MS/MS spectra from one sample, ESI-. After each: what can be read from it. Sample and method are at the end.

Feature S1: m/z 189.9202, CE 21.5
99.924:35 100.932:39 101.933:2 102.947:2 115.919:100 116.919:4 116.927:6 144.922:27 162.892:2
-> Reads as inorganic or metal-containing ion. RT = 6.5 min

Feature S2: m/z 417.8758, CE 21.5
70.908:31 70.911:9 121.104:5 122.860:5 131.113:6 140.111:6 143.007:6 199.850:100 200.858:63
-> Reads as inorganic or metal-containing ion. This scan alone may not settle the call. RT = 6.5 min

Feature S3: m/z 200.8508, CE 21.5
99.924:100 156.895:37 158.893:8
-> Reads as inorganic or metal-containing ion. This scan alone may not settle the call. The spectrum may be mixed. RT = 6.5 min

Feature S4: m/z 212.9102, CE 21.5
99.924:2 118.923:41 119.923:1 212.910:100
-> Reads as inorganic or metal-containing ion. RT = 6.5 min

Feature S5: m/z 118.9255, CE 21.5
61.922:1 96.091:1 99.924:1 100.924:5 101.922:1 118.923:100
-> Reads as inorganic or metal-containing ion. RT = 6.5 min

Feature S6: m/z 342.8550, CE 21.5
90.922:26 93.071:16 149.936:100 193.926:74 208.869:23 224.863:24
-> Reads as inorganic or metal-containing ion. RT = 6.5 min

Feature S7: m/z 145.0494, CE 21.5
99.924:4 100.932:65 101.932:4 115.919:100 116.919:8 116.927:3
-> Reads as inorganic or metal-containing ion. The spectrum may be mixed. RT = 6.5 min

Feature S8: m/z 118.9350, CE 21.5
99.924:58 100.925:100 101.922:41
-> Reads as inorganic or metal-containing ion. This scan alone may not settle the call. The spectrum may be mixed. RT = 6.5 min

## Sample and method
Source: Solanum lycopersicum
Instrument: Thermo Q Exactive Plus Orbitrap
Study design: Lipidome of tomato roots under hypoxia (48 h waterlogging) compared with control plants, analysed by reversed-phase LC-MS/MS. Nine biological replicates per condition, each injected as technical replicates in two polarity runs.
Run details: material: roots; method: C30 reversed phase, negative mode; treatment: control (no waterlogging); strain: Moneymaker; extract: isopropanol/chloroform/methanol lipid extraction
Study: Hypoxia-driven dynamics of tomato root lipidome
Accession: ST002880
